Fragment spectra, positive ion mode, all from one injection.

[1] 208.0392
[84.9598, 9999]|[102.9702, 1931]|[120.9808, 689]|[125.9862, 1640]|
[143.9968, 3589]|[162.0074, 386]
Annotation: Likely calcium adduct ion: CaC7H10N3O2+. Elutes at 5.1 min.

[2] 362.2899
[67.0546, 4011] (C5H7+)|[93.0699, 3191] (C7H9+)|[107.0855, 3169] (C8H11+)|[109.1012, 4782] (C8H13+)|
[125.0960, 3730] (C8H13O+)|[155.1068, 3764] (C9H15O2+)|[173.1172, 9999] (C9H17O3+)|[187.1333, 6342] (C10H19O3+)|
[203.1276, 3149] (C10H19O4+)|[277.2162, 4355] (C18H29O2+)
Annotation: Ion C19H40NO5+, likely [M+NH4]+ of C19H36O5; structure open. Likely class: Fatty Acyls. Elutes at 5.1 min.

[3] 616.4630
[57.0340, 718] (C3H5O+)|[59.0496, 9999] (C3H7O+)|[115.0754, 361]|[117.0910, 3903] (C6H13O2+)|
[175.1329, 1219] (C9H19O3+)|[233.1743, 407] (C12H25O4+)
Annotation: [M+NH4]+ of C30H62O11, probably PPG (10), CC(O)COC(C)COC(C)COC(C)COC(C)COC(C)COC(C)COC(C)COC(C)COC(C)CO. Likely class: Organooxygen compounds. Elutes at 5.2 min.
Possible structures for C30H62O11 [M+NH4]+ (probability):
81% PPG (10), CC(O)COC(C)COC(C)COC(C)COC(C)COC(C)COC(C)COC(C)COC(C)COC(C)CO
6% CC(O)COC(C)COC(C)COC(C)COC(C)COCC(C)OCC(C)OCC(C)OCC(C)OCC(C)O
13% none of these

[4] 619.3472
[140.0682, 1703] (C5H11NNaO2+)|[148.0733, 2279] (C7H11NNaO+)|[202.0836, 9135] (C10H13NNaO2+)|[269.1642, 2043] (C17H21N2O+)|
[287.1741, 2590]|[315.1672, 9999]|[316.1712, 1506]|[327.1672, 2258]|
[373.1382, 692]|[494.2280, 1980]
Annotation: [M+Na]+ of C33H48N4O6, probably Stercobilinogen, CCC1C(=O)NC(Cc2[nH]c(Cc3[nH]c(CC4NC(=O)C(C)C4CC)c(C)c3CCC(=O)O)c(CCC(=O)O)c2C)C1C. Elutes at 5.2 min.
Possible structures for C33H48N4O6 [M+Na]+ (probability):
74% Stercobilinogen, CCC1C(=O)NC(Cc2[nH]c(Cc3[nH]c(CC4NC(=O)C(C)C4CC)c(C)c3CCC(=O)O)c(CCC(=O)O)c2C)C1C
26% none of these

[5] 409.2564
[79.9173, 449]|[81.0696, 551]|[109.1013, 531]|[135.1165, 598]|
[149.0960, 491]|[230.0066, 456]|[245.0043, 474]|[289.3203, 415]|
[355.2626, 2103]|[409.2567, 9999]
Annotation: Ion formula probably C21H38NaO6+. This ion alone may not settle the call. Elutes at 5.2 min.

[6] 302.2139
[69.0702, 2151] (C5H9+)|[81.0699, 4204] (C6H9+)|[95.0855, 5307] (C7H11+)|[109.1011, 4450] (C8H13+)|
[119.0853, 1791] (C9H11+)|[133.1011, 1842] (C10H13+)|[165.1638, 9999] (C12H21+)|[180.1019, 8178]|
[189.1634, 7045] (C14H21+)|[207.1742, 2868] (C14H23O+)
Annotation: Ion formula probably C16H32NO2S+. A better scan would help confirm this. Elutes at 5.2 min.

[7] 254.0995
[86.0603, 503] (C4H8NO+)|[87.0440, 6459] (C4H7O2+)|[100.0758, 1123] (C5H10NO+)|[101.0598, 1058] (C5H9O2+)|
[172.0967, 9999] (C8H14NO3+)|[186.1127, 1300] (C9H16NO3+)|[194.0793, 460] (C8H13NNaO3+)|[195.1382, 654]|
[234.1982, 303]|[254.0997, 1765] (C10H17NNaO5+ precursor)
Annotation: Tentatively 2-[acetyl(2-acetyloxyethyl)amino]ethyl acetate, CC(=O)OCCN(CCOC(C)=O)C(C)=O (C10H17NO5, [M+Na]+). Likely class: Carboxylic acids and derivatives. Elutes at 5.1 min.
Possible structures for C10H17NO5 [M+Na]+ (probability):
64% 2-[acetyl(2-acetyloxyethyl)amino]ethyl acetate, CC(=O)OCCN(CCOC(C)=O)C(C)=O
36% none of these

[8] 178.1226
[58.0655, 1847] (C3H8N+)|[88.0215, 212]|[91.0542, 1402] (C7H7+)|[119.0491, 4431] (C8H7O+)|
[120.0524, 182]|[128.9506, 488]|[131.9742, 176]|[146.9605, 158]|
[155.9746, 727]|[178.1225, 9999] (C11H16NO+ precursor)
Annotation: Composition C11H16NO+; not identified further. A better scan would help confirm this. Elutes at 5.2 min.
Possible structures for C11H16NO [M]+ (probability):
25% (2-formylphenyl)methyl-trimethylazanium, C[N+](C)(C)Cc1ccccc1C=O
15% trimethyl(phenacyl)azanium, C[N+](C)(C)CC(=O)c1ccccc1
9% (3-formylphenyl)methyl-trimethylazanium, C[N+](C)(C)Cc1cccc(C=O)c1
6% (4-formylphenyl)methyl-trimethylazanium, C[N+](C)(C)Cc1ccc(C=O)cc1
45% none of these

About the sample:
Sample origin: Mus musculus
Mass spectrometer: Q Exactive
Preparation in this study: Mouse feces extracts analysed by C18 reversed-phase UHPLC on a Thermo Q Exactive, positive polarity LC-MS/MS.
Sample metadata: medium: high-fat diet; material: feces; genotype: Fpr1 knockout
Data set: SEED - Fpr1
Keywords: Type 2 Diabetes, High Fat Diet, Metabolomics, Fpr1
